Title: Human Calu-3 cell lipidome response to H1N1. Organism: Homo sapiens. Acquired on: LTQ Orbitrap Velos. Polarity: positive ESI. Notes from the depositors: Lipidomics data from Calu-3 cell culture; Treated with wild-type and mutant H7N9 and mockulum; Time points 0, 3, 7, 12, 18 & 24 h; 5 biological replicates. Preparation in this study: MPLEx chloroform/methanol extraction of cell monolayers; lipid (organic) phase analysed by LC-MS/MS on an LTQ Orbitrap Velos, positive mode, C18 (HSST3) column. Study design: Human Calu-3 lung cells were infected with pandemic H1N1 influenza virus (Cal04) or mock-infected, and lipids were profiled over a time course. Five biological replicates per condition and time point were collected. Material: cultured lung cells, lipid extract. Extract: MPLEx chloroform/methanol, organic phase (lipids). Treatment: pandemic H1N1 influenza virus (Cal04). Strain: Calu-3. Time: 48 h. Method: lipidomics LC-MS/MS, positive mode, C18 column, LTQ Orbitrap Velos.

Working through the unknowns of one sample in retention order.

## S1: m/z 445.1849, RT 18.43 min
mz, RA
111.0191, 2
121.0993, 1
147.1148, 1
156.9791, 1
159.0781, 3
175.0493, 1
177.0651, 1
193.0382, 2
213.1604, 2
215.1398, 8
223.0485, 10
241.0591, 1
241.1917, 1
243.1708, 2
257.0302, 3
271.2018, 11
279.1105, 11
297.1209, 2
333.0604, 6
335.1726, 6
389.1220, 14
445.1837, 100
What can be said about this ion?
Precursor loses C4H8 to 389.1220. Low-mass fragments fit 111.0191 C4H3N2O2+. No confident formula. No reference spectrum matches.

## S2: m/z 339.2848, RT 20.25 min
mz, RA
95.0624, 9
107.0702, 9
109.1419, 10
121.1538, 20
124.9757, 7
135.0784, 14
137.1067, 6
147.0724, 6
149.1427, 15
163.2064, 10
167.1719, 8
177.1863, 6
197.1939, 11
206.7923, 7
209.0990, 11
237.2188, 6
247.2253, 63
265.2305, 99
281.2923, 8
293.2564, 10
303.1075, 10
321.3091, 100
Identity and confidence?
Low-mass fragments fit 137.1067 C8H13N2+, 107.0702 C4H11O3+. No confident formula. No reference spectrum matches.

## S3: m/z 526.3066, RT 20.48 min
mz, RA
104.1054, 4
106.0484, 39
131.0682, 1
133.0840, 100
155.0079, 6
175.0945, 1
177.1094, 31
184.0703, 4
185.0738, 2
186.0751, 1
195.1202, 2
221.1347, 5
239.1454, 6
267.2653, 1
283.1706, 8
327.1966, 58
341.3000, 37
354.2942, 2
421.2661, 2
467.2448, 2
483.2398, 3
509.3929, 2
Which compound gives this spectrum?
Ion formula probably C33H40N3O3+. A better scan would help confirm this. Estimated probability 0.74.
Assigned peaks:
- 283.1706 C19H23O2+
- 327.1966 C21H27O3+

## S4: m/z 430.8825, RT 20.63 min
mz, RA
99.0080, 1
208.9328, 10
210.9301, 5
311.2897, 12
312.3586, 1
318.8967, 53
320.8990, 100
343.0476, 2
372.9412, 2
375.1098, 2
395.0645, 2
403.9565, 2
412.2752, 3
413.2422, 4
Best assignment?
Reads as inorganic or metal-containing ion. A better scan would help confirm this. Estimated probability 0.78.

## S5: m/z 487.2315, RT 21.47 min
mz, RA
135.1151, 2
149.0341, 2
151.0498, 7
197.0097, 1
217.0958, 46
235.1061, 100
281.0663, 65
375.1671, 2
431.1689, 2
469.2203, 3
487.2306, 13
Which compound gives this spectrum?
Formula candidates: C26H32N4NaO4+ (100% of fragment height). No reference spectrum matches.

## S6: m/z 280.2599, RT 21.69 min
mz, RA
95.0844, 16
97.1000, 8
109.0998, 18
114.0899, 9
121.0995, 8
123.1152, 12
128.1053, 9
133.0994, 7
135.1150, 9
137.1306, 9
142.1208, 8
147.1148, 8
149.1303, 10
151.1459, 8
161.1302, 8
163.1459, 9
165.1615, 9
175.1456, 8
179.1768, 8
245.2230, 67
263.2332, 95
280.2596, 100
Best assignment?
Precursor loses NH3 to 263.2332, H2O + NH3 to 245.2230. No confident formula. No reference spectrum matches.

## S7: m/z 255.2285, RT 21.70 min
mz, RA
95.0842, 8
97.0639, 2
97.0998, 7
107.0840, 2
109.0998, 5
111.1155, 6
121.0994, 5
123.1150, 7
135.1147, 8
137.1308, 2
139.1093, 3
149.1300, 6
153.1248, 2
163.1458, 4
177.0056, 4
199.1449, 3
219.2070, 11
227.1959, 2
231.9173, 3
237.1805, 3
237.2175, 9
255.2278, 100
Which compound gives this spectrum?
Precursor loses H2O to 237.2175, C2H4 to 227.1959, 2 H2O to 219.2070. No confident formula. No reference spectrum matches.

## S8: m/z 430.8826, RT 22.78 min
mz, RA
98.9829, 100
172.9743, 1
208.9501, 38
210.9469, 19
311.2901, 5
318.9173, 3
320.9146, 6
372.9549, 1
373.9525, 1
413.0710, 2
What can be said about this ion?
Reads as inorganic or metal-containing ion. Estimated probability 0.80.

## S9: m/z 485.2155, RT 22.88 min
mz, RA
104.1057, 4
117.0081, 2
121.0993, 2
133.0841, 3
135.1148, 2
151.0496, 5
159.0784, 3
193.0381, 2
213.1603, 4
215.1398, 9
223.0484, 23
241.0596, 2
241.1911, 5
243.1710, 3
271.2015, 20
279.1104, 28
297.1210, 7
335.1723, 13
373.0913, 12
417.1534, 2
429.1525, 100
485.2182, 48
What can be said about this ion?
Ion formula probably C25H34NaO8+. A better scan would help confirm this. Estimated probability 0.66.
Assigned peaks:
- 215.1398 C13H20NaO+
- 373.0913 C17H18NaO8+
- 429.1525 C21H26NaO8+ loss of C4H8
- 485.2182 C25H34NaO8+ (precursor)

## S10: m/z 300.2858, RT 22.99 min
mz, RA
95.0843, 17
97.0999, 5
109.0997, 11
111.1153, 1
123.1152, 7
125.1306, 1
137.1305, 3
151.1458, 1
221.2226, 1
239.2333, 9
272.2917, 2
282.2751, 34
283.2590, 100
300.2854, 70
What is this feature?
Precursor loses NH3 to 283.2590, H2O to 282.2751. No confident formula. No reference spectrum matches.

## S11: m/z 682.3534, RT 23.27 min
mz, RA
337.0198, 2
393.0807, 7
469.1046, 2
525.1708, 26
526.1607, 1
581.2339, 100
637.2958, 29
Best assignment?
Precursor loses C2H7N to 637.2958. Formula candidates: C45H48NO5+ (91% of fragment height). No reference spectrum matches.

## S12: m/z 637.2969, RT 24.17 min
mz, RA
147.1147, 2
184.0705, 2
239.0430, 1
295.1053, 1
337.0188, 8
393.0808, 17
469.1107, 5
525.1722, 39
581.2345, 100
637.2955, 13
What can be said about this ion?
Precursor loses C4H8 to 581.2345. Formula candidates: C31H45N2O12+ (91% of fragment height). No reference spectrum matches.

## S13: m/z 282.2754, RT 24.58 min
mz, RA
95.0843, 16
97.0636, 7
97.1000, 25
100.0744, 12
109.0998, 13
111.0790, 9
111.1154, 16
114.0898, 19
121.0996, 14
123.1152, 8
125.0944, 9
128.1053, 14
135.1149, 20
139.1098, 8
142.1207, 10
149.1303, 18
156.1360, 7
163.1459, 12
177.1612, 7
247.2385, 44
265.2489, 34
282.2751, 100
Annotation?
Precursor loses NH3 to 265.2489, H2O + NH3 to 247.2385. No confident formula. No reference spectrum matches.

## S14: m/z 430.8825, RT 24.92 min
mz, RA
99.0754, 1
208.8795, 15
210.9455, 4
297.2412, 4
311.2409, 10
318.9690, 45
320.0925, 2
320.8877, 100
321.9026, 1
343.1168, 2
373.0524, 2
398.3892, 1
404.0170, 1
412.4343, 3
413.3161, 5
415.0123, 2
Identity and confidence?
Reads as inorganic or metal-containing ion. A better scan would help confirm this. Estimated probability 0.78.

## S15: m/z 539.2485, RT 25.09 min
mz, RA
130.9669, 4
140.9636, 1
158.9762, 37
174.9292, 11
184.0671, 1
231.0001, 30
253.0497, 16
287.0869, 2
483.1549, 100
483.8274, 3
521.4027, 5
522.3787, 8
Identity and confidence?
The ion is C29H35F3N2NaO3+. A better scan would help confirm this. Some main peaks are unassigned, so the spectrum may be mixed.

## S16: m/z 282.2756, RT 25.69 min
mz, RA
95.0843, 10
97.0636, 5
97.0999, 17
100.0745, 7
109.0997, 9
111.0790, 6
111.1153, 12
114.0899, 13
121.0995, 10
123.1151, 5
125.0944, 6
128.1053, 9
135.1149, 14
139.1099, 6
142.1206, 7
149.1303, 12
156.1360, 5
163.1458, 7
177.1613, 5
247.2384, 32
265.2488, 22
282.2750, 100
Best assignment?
Precursor loses NH3 to 265.2488, H2O + NH3 to 247.2384. No confident formula. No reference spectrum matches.

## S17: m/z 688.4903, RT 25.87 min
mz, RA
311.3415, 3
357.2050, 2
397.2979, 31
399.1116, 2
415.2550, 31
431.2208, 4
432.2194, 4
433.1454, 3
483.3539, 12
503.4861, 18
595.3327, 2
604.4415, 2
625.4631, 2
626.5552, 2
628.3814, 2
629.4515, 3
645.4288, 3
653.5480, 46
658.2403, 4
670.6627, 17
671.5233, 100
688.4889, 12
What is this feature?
Ion formula probably C37H71NO8P+. A better scan would help confirm this. Some main peaks are unassigned, so the spectrum may be mixed.

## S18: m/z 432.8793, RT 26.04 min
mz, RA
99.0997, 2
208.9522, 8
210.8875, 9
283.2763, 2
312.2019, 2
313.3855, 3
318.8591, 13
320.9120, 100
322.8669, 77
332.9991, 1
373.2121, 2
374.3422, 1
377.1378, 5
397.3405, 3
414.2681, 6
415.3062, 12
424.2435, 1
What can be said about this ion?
Reads as inorganic or metal-containing ion. Estimated probability 0.80.

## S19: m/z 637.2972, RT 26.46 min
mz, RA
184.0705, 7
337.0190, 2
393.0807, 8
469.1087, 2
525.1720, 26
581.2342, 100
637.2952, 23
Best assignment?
Precursor loses C4H8 to 581.2342. Formula candidates: C34H46NaO10+ (100% of fragment height). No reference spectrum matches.

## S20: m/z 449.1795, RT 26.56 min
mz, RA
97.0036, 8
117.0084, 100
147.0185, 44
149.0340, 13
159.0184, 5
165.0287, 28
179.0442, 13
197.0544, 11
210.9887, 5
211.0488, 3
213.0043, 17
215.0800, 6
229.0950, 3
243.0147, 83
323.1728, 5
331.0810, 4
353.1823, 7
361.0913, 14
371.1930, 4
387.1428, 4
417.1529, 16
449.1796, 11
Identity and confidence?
Precursor loses CH4O to 417.1529. Formula candidates: C22H26N4NaO5+ (97% of fragment height). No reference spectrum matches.

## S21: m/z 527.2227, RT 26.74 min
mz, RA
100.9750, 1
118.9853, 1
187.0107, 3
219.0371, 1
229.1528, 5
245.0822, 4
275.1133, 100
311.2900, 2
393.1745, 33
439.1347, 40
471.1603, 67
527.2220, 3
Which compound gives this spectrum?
Precursor loses C4H8 to 471.1603. Formula candidates: C24H35N2O11+ (89% of fragment height). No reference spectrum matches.

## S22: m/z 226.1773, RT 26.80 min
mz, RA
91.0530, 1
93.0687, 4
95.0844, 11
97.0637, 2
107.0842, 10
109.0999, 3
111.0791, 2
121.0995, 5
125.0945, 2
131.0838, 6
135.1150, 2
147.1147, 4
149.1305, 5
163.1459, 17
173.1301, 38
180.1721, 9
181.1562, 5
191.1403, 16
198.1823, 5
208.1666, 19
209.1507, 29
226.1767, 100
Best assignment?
Precursor loses NH3 to 209.1507, H2O to 208.1666, H2O + NH3 to 191.1403, CH2O2 to 180.1721. No confident formula. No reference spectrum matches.
